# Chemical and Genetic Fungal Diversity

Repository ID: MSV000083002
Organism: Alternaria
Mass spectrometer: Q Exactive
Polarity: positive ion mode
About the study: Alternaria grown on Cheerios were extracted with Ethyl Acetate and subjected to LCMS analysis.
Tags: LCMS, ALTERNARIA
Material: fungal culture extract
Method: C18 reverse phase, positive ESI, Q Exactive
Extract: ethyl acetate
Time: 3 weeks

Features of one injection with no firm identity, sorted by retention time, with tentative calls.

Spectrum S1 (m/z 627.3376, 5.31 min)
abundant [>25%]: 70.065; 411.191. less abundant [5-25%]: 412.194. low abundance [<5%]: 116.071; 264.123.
Best ion formula, uncertain: C31H48N4NaO8+. This ion alone may not settle the call. Confidence 0.70.
Peak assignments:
m/z 70.065 C4H8N+
m/z 411.191 C23H27N2O5+

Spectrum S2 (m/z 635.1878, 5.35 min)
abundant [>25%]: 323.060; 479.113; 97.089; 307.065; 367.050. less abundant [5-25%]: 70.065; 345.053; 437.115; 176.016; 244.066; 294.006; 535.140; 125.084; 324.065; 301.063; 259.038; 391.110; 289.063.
Best ion formula, uncertain: C32H31N2O12+. This ion alone may not settle the call. Confidence 0.52.
Peak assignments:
m/z 70.065 C4H8N+
m/z 244.066 C6H14NO9+
m/z 307.065 C11H15O10+
m/z 391.110 C15H21NO11+•
m/z 479.113 C29H19O7+

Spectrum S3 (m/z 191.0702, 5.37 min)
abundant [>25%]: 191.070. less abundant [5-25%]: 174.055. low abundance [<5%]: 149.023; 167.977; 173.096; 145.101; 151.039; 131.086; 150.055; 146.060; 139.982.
Composition C11H11O3+; not identified further. A better scan would help confirm this.
